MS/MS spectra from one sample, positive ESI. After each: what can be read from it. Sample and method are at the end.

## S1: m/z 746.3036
(136.0750,100) C8H10NO+
(159.0918,100) C10H11N2+
(287.1388,99) C16H19N2O3+
(304.1670,66)
(280.0815,55)
(355.0797,40) C19H15O7+
(350.1504,27) C8H24N5O10+
(443.1470,26) C27H23O6+
(341.1005,22) C19H17O6+
(288.1438,20)
(234.0761,19)
(322.1547,18) C19H20N3O2+
(191.0808,16) C10H11N2O2+
(305.1697,15)
(467.2263,14)
(160.0938,13)
(235.1432,12) C13H19N2O2+
(449.2208,12) C30H29N2O2+
(144.0803,11) C10H10N+
(263.1395,9)
(414.1325,9) C25H20NO5+
(427.2642,8)
(415.1341,7) C17H23N2O10+
(356.0875,7) C17H14N3O6+
(209.0423,7)
(181.0847,7) C10H13O3+
(252.0855,6) C12H14NO5+
(137.0774,6)
(132.0798,5) C9H10N+
(397.1472,5)
(425.1303,5)
(351.1510,5)
(629.2275,5)
(444.1467,5)
(427.2296,4)
(427.1898,4)
Interpretation: Ion formula probably C38H44N5O11+. Estimated probability 0.53. Retention 225 s.

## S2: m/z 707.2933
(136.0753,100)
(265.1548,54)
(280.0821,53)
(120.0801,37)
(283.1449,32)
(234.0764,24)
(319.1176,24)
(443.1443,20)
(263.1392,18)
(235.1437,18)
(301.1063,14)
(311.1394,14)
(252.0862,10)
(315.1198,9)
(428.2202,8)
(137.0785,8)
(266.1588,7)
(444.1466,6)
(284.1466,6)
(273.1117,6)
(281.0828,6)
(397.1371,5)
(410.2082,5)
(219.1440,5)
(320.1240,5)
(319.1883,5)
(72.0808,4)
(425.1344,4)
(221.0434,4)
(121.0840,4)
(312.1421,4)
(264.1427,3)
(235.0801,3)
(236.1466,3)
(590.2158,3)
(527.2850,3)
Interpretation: By mass alone: 136.0753 C8H10NO+, 120.0801 C8H10N+. Often a marker: 136.0753 (tyrosine immonium), 120.0801 (phenylalanine immonium); isomers are possible. Retention 226 s.

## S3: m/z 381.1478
(150.0903,100) C9H12NO+
(176.0701,71) C10H10NO2+
(222.0762,69) C11H12NO4+ (loss of C7H13NOS)
(139.0206,47) C7H7OS+
(107.0488,37) C7H7O+
(162.0909,36) C10H12NO+
(143.0266,26) C5H7N2OS+
(366.1702,24)
(123.0429,23) C7H7O2+
(194.0810,21) C10H12NO3+ (loss of C8H13NO2S)
(148.0753,19) C9H10NO+
(275.0904,14) C15H15O5+ (loss of C3H10N2S)
(204.0648,14) C11H10NO3+ (loss of C7H15NO2S)
(147.0445,13) C9H7O2+
(151.0207,12) C8H7OS+
(252.1000,12)
(218.1525,11) C14H20NO+ (loss of C4H5NO4S)
(257.0823,10)
(119.0493,10) C8H7O+
(177.0707,8)
(165.0546,8) C9H9O3+
(223.0802,7)
(207.0643,7) C11H11O4+ (loss of C7H14N2OS)
(253.1045,7) C17H17S+ (loss of CH8N2O5)
(135.0669,6)
(182.0615,6)
(250.1277,5)
(88.0393,5) C3H6NO2+
(249.0699,5)
(207.0843,5)
(151.0942,5)
(189.0521,4)
(149.0836,4)
(160.0767,4)
(180.0466,4)
(226.0565,4)
Interpretation: Ion formula probably C18H25N2O5S+. Estimated probability 0.53. Retention 230 s.

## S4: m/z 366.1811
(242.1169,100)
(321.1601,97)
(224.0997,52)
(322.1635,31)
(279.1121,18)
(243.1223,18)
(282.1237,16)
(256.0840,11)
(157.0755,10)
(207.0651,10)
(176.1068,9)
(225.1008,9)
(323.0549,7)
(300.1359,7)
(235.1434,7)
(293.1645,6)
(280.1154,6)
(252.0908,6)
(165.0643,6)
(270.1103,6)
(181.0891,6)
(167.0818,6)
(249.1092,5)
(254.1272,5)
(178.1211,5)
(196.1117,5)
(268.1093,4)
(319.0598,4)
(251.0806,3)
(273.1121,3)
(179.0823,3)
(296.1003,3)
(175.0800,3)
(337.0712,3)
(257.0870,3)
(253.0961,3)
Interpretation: C21H24N3O3+; most likely C21H23N3O3 as [M+H]+. No structure assigned. Retention 230 s.

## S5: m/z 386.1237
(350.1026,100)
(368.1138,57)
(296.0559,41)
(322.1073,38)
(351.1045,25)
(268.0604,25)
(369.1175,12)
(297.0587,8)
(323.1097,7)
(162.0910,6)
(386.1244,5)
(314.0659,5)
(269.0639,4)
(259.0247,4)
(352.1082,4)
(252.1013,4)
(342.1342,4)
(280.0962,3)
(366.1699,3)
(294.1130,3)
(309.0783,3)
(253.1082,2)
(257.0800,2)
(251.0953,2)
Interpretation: Composition C20H20NO7+; not identified further. Retention 231 s.

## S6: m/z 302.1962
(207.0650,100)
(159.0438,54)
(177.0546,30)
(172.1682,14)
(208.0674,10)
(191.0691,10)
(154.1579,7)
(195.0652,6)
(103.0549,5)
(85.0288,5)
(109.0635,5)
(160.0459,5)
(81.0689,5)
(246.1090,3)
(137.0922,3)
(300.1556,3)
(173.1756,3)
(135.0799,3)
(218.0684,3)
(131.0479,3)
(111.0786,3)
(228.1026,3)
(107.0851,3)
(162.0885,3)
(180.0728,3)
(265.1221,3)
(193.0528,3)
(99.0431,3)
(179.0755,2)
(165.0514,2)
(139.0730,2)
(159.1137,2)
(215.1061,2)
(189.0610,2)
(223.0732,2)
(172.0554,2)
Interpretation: Ion formula probably C15H28NO5+. Much of the strong signal is not assigned to this ion. Retention 232 s.

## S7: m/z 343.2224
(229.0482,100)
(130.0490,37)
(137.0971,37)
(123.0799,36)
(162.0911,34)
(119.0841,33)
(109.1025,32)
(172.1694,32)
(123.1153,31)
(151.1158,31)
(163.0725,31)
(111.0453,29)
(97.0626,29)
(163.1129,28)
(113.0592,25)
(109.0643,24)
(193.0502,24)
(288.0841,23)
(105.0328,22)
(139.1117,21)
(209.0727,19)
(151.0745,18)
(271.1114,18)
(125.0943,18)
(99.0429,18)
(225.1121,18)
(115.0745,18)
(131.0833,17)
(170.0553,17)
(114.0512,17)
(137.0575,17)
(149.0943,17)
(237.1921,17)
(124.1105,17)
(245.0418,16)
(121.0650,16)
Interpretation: By mass alone: 172.1694 C10H22NO+, 139.1117 C9H15O+, 130.0490 C5H8NO3+, 123.0799 C8H11O+, 121.0650 C8H9O+, 113.0592 C6H9O2+, 109.0643 C7H9O+, 105.0328 C7H5O+. Often a marker: 105.0328 (benzoyl); isomers are possible. Retention 232 s.

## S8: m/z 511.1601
(163.0388,100) C9H7O3+
(179.0332,75) C9H7O4+
(207.0650,62) C11H11O4+
(191.0344,40)
(379.0804,28) C21H15O7+ (loss of C6H12O3)
(192.0407,26) C10H8O4+•
(193.0489,24) C10H9O4+
(273.1121,23) C16H17O4+
(301.1078,17)
(397.0921,15)
(219.0656,13)
(283.0952,10) C17H15O4+
(255.1019,10)
(221.0440,10) C11H9O5+
(259.0960,10) C15H15O4+
(180.0380,9)
(164.0421,9)
(385.0901,8) C20H17O8+ (loss of C7H10O2)
(159.0441,8) C10H7O2+
(177.0544,8) C10H9O3+
(135.0436,8) C8H7O2+
(208.0698,8)
(215.1062,8) C14H15O2+
(355.0820,8)
(380.0846,7)
(245.0809,6) C14H13O4+
(217.0487,5) C12H9O4+
(231.0670,5)
(195.0648,5) C10H11O4+
(257.1222,5)
(367.0800,5) C20H15O7+ (loss of C7H12O3)
(165.0541,4)
(274.1154,4)
(337.0709,4)
(398.0990,3)
(369.0956,3)
Interpretation: Ion formula probably C27H27O10+. Estimated probability 0.53. Retention 233 s.
Candidates for C27H28O11 [M+H-H2O]+, with the chance of each: COc1c(C)c2c(c(O)c1CC=C(C)CCC(=O)OC1c3cc(O)cc(O)c3C(=O)OC1(C)O)C(=O)OC2: 21%; other: 79%

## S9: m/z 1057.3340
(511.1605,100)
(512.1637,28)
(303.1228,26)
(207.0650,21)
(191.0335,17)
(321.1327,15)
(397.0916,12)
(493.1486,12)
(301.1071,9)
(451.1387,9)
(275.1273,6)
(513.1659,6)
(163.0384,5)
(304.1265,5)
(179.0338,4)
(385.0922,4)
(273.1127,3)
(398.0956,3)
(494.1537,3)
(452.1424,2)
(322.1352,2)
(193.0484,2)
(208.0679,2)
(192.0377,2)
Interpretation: Ion formula probably C54H57O22+. Retention 234 s.

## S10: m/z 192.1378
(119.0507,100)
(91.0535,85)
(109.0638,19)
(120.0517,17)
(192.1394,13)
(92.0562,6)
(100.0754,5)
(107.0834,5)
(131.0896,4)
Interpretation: By mass alone: 100.0754 C5H10NO+, 91.0535 C7H7+. Often a marker: 91.0535 (benzyl or tropylium); isomers are possible. Retention 235 s.

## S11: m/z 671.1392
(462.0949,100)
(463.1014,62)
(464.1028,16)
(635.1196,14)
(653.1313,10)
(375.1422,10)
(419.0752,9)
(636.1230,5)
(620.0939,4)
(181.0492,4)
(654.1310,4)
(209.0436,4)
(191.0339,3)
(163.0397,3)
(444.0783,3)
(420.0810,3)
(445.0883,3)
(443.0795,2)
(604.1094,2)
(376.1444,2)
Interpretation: Unknown. Retention 236 s.

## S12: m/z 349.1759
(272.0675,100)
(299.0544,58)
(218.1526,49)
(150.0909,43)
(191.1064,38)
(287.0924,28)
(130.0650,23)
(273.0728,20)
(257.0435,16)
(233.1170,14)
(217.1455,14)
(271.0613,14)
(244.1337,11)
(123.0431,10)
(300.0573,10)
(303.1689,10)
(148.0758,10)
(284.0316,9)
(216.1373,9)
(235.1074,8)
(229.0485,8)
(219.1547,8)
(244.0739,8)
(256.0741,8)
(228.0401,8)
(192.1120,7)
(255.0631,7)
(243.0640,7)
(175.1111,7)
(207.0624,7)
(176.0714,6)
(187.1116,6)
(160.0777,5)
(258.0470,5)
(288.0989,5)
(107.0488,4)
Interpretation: Ion formula probably C18H25N2O5+. Much of the strong signal is not assigned to this ion. Retention 238 s.

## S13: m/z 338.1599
(207.0652,100) C11H11O4+ (loss of C6H13NO2)
(159.0443,22) C10H7O2+ (loss of C7H17NO4)
(177.0544,14) C10H9O3+ (loss of C7H15NO3)
(208.0689,10)
(275.1278,7) C16H19O4+ (loss of CH5NO2)
(154.1586,5) C10H20N+ (loss of C7H4O6)
(112.1119,5)
(183.1487,4)
(195.0643,4) C10H11O4+ (loss of C7H13NO2)
(157.1333,4)
(86.0969,4)
(185.1290,3)
(225.1995,3)
(285.1137,2)
(160.0482,2)
Interpretation: [M+NH4]+ of C17H20O6; best candidate, uncertain: mycophenolic acid, COc1c(C)c2c(c(O)c1CC=C(C)CCC(=O)O)C(=O)OC2. Estimated probability 0.55. Retention 241 s.
Candidates for C17H20O6 [M+NH4]+, with the chance of each: mycophenolic acid, COc1c(C)c2c(c(O)c1CC=C(C)CCC(=O)O)C(=O)OC2: 55%; COc1c(C)c2c(c(O)c1CCC1(C)CCC(=O)O1)C(=O)OC2: 11%; COc1c(CC=C(C)CCC(=O)O)cc2c(c1C)C(O)OC2=O: 8%; COc1c(C)c2c(c3c1CCC(C)(CCC(=O)O)O3)C(=O)OC2: 8%; COc1c(C)c2c(c(O)c1CC=C(C)CCC(=O)O)C(=O)CO2: 6%; other: 12%

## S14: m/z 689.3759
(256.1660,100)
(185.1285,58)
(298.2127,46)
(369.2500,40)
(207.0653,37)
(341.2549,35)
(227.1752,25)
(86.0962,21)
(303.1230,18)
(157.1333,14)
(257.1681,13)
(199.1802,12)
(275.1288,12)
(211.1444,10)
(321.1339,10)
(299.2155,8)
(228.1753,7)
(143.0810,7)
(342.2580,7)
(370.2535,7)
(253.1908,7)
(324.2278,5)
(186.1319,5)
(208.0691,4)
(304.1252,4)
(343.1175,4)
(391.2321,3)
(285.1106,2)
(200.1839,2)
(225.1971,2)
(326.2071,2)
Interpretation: By mass alone: 157.1333 C8H17N2O+, 143.0810 C6H11N2O2+, 86.0962 C5H12N+. Often a marker: 86.0962 (leucine or isoleucine immonium); isomers are possible. Retention 242 s.

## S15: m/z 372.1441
(207.0652,100) C11H11O4+ (loss of C9H11NO2)
(336.1232,80) C20H18NO4+ (loss of 2 H2O)
(354.1340,46)
(282.0762,41) C16H12NO4+ (loss of C4H10O2)
(321.0996,33) C19H15NO4+•
(275.1282,32)
(318.1128,25)
(337.1244,18)
(208.0683,15)
(355.1381,12)
(308.1277,11) C19H18NO3+ (loss of CH2O2 + H2O)
(290.1175,10) C19H16NO2+ (loss of CH6O4)
(159.0443,10) C10H7O2+
(293.1385,8)
(276.1316,8)
(245.0448,7)
(254.0815,7)
(283.0791,7)
(177.0546,7) C10H9O3+ (loss of C10H13NO3)
(319.1130,6)
(322.1024,6)
(193.0494,5) C10H9O4+ (loss of C10H13NO2)
(219.0656,5)
(309.1152,4)
(320.0924,4)
(217.0486,4)
(203.0347,3)
(162.0900,3)
(338.1263,3)
(175.0752,3)
(328.1557,2)
(291.1139,2)
Interpretation: C20H22NO6+; most likely C20H21NO6 as [M+H]+. No structure assigned. Estimated probability 0.85. Retention 244 s.

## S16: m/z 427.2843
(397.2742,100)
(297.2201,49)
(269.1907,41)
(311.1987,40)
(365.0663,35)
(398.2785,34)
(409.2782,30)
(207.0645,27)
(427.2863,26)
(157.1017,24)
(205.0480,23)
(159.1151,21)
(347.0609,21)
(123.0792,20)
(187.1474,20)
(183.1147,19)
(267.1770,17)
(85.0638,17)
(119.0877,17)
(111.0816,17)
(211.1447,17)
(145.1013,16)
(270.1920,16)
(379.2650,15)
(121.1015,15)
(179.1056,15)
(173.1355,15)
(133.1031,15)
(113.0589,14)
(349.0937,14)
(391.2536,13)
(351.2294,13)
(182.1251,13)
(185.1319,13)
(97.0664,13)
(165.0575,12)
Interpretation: Composition C27H39O4+; not identified further. Retention 244 s.

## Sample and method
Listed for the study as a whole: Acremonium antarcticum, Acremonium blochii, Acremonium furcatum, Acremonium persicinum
MS platform: impact HD
Preparation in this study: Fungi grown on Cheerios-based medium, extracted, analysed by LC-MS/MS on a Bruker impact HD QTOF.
Method: LC-MS/MS, Bruker impact HD
Medium: Cheerios-based medium
Data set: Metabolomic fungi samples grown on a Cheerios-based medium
Tags: Metabolomic, fungi, Microbes, Cheerios
Repository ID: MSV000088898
